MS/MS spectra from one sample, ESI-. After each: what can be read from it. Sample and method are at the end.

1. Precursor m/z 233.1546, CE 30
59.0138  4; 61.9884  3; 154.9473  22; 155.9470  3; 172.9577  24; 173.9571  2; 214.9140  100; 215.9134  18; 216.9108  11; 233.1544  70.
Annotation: Reads as inorganic or metal-containing ion. Confidence 0.80. The spectrum may be mixed. It comes off at 477 s.

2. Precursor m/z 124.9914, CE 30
59.0138  11 <C2H3O2- (H2O2S lost)>; 68.9958  4; 79.9573  3; 96.9600  100 <HO4S- hydrogen sulfate>; 124.9913  62 <C2H5O4S- precursor>.
Annotation: Likely Ethyl sulfate, CCOS(=O)(=O)O (C2H6O4S, [M-H]-). Likely class: Organic sulfuric acids and derivatives. Confidence 0.88. It comes off at 477 s.
Ranked candidates for C2H6O4S [M-H]-: Ethyl sulfate, CCOS(=O)(=O)O (0.88) | none of these (0.12)

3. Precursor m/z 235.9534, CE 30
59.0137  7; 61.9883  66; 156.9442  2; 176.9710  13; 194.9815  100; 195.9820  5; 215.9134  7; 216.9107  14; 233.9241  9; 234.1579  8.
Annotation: Reads as inorganic or metal-containing ion. Confidence 0.80. It comes off at 475 s.

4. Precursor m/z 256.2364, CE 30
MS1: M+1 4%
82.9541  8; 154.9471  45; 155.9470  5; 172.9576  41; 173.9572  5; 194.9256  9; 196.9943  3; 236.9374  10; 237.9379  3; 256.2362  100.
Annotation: Ion formula C16H31O2-; adduct and structure open. What was isolated is the M+1 isotope of that ion. It comes off at 474 s.

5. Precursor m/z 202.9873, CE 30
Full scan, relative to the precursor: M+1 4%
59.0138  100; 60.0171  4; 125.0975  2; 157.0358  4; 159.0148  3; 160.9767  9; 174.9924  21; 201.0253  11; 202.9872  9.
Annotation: Losses from the precursor: CO to 174.9924. Small ions: 59.0138 C2H3O2-. It comes off at 476 s.

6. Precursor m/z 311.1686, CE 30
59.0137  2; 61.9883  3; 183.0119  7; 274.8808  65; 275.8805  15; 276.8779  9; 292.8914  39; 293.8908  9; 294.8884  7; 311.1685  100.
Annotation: C17H27O3S-; most likely C17H28O3S as [M-H]-. No structure assigned. Much of the strong signal is not assigned to this ion. The spectrum may be mixed. It comes off at 476 s.

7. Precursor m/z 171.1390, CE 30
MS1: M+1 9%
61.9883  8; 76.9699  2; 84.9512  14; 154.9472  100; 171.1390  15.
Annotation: C10H19O2-; most likely C10H20O2 as [M-H]-. No structure assigned. Much of the strong signal is not assigned to this ion. It comes off at 476 s.

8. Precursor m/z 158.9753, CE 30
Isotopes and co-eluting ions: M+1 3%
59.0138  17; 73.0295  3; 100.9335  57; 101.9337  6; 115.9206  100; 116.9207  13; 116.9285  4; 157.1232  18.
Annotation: Reads as inorganic or metal-containing ion. Confidence 0.80. It comes off at 476 s.

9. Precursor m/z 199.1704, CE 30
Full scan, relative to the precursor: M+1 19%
59.0138  100 <C2H3O2->; 103.9766  3; 125.0970  2; 155.1075  3; 157.0354  8; 159.0147  7; 199.1702  33 <C12H23O2- precursor>.
Annotation: C12H23O2-; most likely C12H24O2 as [M-H]-. No structure assigned. Confidence 0.72. It comes off at 475 s.

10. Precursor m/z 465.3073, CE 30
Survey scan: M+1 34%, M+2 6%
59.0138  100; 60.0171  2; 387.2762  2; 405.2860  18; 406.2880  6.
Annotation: Losses from the precursor: C2H4O2 to 405.2860. Tentative formulas, best first: C23H45O9- (score 0.82, explains 68%). If C23H45O9-: main product ions: 405.2860 C21H41O7-, 59.0138 C2H3O2-. It comes off at 474 s.

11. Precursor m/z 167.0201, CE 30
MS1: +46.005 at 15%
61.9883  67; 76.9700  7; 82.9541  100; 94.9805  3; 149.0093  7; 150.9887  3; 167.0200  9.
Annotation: Reads as magnesium adduct ion (MgC3H10NO3Cl-). Confidence 0.72. It comes off at 474 s.

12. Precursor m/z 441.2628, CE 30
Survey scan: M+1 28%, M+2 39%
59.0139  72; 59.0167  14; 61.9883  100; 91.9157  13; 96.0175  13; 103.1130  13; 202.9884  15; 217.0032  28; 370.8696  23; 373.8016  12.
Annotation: Small ions: 103.1130 C6H15O-, 59.0139 C2H3O2-. It comes off at 475 s.

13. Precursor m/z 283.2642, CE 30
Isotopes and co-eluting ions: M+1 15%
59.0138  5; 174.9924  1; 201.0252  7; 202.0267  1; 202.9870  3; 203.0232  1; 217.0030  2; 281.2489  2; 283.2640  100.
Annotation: C18H35O2-; most likely C18H36O2 as [M-H]-. No structure assigned. It comes off at 475 s.

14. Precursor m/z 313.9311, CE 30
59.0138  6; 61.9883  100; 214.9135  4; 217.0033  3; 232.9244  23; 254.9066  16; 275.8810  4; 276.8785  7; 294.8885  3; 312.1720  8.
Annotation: Reads as salt cluster ion (C2H8NO8SNa3K-). Confidence 0.96. It comes off at 474 s.

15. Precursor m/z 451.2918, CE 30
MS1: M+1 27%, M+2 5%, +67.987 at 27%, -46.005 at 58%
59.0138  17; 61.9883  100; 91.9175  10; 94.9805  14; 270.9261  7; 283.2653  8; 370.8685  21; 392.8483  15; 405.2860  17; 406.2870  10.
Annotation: Losses from the precursor: CH2O2 to 405.2860. Small ions: 59.0138 C2H3O2-. Tentative formulas, best first: C23H39N4O5- (score 0.09, explains 39%). It comes off at 474 s.

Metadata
Source: Homo sapiens
Acquired on: Thermo Q Exactive Orbitrap
This injection: material: blood serum; treatment: ayahuasca; clinical group: treatment-resistant depression; sample source: Blood serum; chromatography: Reversed phase; ACQUITY UPLC BEH C18 (50 x 2.1 mm, 1.7 µm)
Title: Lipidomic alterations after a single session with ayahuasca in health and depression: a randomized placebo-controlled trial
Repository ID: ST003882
